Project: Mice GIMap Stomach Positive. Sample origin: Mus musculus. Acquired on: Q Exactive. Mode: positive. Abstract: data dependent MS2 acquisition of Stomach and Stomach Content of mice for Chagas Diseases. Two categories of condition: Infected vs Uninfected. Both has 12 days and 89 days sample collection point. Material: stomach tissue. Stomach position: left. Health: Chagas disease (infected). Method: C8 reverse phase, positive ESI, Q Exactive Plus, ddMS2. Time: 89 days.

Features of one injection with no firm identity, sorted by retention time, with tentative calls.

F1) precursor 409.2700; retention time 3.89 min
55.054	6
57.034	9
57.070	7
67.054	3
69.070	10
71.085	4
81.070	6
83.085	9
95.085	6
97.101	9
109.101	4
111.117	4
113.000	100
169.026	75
Ion C20H42O6P+, likely [M+H]+ of C20H41O6P; structure open. (p = 0.90).
Structure candidates for C20H41O6P [M+H]+, most likely first: 0.19 CCCCCCCCCCCCCCCC1OCC(COP(=O)(O)OC)O1 (in silico) | 0.81 something else

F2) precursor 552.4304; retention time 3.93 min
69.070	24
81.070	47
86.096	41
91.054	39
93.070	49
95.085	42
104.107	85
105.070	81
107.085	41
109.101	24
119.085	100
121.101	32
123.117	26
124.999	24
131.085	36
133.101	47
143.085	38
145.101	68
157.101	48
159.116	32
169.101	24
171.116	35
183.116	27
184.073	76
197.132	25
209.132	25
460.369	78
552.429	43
Small ions: 157.101 C12H13+, 145.101 C11H13+, 133.101 C10H13+, 119.085 C9H11+, 105.070 C8H9+, 104.107 C5H14NO+, 93.070 C7H9+, 81.070 C6H9+. Possible markers: 104.107 (choline). No formula scored well. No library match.

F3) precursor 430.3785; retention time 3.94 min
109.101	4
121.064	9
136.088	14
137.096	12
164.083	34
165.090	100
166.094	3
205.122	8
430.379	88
Small ions: 137.096 C9H13O+, 121.064 C8H9O+. No formula scored well. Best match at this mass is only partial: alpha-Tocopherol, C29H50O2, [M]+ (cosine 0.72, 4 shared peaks).

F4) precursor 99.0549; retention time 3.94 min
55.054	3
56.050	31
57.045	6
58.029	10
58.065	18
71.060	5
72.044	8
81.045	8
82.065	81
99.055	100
Losses from the precursor: HNCO to 56.050. Ion C4H7N2O+, likely [M+H]+ of C4H6N2O; structure open.

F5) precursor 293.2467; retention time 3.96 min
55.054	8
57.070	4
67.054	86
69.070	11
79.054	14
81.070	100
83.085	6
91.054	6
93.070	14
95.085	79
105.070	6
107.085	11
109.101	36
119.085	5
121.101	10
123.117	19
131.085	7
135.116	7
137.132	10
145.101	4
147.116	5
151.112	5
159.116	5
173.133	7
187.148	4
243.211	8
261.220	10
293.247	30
Losses from the precursor: CH4O to 261.220. Tentatively the lipid FA 18:3 methyl ester (C19H32O2, [M+H]+). (p = 0.59)

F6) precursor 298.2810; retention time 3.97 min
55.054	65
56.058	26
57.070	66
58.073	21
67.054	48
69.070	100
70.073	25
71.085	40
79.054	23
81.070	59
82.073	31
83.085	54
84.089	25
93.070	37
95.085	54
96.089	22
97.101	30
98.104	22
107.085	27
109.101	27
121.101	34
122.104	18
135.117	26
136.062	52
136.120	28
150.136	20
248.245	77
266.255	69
Losses from the precursor: CH4O to 266.255. Tentatively the lipid FA 18:1 methyl ester (C19H36O2, [M+H]+). The selected precursor is its M+1 isotope peak. (p = 0.57)

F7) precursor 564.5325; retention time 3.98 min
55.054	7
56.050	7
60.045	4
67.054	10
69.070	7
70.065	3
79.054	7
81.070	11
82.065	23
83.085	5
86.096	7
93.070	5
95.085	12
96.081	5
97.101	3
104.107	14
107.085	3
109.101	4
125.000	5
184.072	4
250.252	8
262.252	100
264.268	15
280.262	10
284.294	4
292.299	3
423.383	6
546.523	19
Losses from the precursor: H2O to 546.523. Main product ions: 546.523 C36H68NO2+, 262.252 C18H32N+, 82.065 C5H8N+. Tentatively the lipid Cer 36:2;O2 (C36H69NO3, [M+H]+). (p = 0.52)

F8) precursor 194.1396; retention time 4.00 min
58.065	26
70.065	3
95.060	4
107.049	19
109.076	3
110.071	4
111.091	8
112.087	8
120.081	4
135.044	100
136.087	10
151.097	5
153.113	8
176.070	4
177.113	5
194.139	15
Tentative composition C9H16N5+.

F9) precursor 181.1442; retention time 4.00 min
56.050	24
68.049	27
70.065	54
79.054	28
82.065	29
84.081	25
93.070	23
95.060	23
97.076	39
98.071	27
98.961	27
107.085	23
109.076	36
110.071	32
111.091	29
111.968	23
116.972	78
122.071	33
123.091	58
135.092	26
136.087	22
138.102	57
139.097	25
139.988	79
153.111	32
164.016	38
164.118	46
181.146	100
Losses from the precursor: NH3 to 164.118, C3H6 to 139.097, C2H7N to 136.087, C3H9N to 122.071. Fragment formulas: 164.118 C9H14N3+, 138.102 C7H12N3+, 123.091 C7H11N2+, 109.076 C6H9N2+, 97.076 C5H9N2+, 70.065 C4H8N+. Tentative composition C9H17N4+. (p = 0.69)

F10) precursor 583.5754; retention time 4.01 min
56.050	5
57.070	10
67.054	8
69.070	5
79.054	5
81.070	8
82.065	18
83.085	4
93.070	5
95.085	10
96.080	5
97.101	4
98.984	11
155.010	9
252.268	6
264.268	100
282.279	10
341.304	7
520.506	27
Peaks explained: 520.506 C34H66NO2+, 282.279 C18H36NO+, 264.268 C18H34N+, 95.085 C7H11+, 82.065 C5H8N+, 57.070 C4H9+. Tentatively the lipid Cer 36:1;O2 (C36H71NO3, [M+NH4]+). (p = 0.55)

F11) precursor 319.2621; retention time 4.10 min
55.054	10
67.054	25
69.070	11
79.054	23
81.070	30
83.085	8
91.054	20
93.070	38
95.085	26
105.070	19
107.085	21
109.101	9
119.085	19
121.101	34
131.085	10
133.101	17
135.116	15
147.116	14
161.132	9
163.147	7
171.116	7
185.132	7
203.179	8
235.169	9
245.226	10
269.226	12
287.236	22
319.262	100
Losses from the precursor: CH4O to 287.236. Tentatively the lipid FA 20:3;O methyl ester (C21H36O3, [M+H-H2O]+). (p = 0.74)

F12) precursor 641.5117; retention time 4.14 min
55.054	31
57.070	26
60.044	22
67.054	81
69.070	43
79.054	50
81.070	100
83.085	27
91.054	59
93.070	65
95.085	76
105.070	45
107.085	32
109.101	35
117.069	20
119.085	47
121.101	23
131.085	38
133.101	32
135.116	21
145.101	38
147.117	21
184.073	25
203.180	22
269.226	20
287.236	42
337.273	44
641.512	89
Tentative composition C41H69O5+. (p = 0.69)

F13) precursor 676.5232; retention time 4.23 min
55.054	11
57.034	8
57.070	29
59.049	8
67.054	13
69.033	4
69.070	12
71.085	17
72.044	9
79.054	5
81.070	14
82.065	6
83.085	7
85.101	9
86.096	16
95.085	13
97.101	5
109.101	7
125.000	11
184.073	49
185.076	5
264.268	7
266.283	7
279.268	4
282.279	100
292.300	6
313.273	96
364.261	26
Tentative composition C37H75NO7P+. Class: Glycerophospholipids. (p = 0.84)

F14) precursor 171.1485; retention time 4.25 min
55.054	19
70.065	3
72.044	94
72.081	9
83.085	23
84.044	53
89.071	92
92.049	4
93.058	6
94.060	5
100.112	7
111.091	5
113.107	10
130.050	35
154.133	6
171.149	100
Ion C9H19N2O+, likely [M+H]+ of C9H18N2O; structure open. (p = 0.80)

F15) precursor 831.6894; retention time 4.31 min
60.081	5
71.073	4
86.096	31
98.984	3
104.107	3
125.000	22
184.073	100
Tentative composition C47H96N2O7P+. This ion alone may not settle the call. (p = 0.88)

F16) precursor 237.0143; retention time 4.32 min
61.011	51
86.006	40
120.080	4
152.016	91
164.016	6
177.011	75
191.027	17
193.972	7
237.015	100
[M+H]+ of C10H8N2OS2; best candidate, uncertain: 2-(4,5-dihydro-1,3-thiazol-2-yl)-1,3-benzothiazol-6-ol, Oc1ccc2nc(C3=NCCS3)sc2c1. Class: Benzothiazoles. (p = 0.51).
Structure candidates for C10H8N2OS2 [M+H]+, most likely first: 0.51 2-(4,5-dihydro-1,3-thiazol-2-yl)-1,3-benzothiazol-6-ol, Oc1ccc2nc(C3=NCCS3)sc2c1 | 0.04 2-(4,5-dihydro-1,3-thiazol-2-yl)-1,2-benzothiazol-3-one, O=c1c2ccccc2sn1C1=NCCS1 | 0.04 2-(4,5-dihydro-1,3-thiazol-2-yl)-1,3-benzothiazol-4-ol, Oc1cccc2sc(C3=NCCS3)nc12 | 0.41 something else

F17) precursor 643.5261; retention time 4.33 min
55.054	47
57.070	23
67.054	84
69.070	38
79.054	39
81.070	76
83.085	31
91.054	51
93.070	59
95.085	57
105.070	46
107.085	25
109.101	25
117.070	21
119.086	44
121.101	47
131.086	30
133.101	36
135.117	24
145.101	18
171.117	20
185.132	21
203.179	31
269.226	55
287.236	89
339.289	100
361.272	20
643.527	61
Fragment formulas: 339.289 C21H39O3+, 287.236 C20H31O+. Tentative composition C41H71O5+.

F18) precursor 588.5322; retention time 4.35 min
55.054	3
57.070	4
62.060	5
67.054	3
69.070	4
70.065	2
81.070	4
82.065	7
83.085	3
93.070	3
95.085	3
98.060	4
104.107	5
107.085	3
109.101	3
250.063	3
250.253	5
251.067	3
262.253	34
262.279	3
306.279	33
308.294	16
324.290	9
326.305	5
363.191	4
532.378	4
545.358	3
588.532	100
Tentatively the lipid Cer 36:1;O2 (C36H71NO3, [M+Na]+). This ion alone may not settle the call. (p = 0.54)

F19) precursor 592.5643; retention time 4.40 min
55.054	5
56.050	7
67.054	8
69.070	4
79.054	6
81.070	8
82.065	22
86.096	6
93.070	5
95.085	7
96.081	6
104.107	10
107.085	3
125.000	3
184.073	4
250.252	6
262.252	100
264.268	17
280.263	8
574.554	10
Tentatively the lipid Cer 38:2;O2 (C38H73NO3, [M+H]+). (p = 0.63)
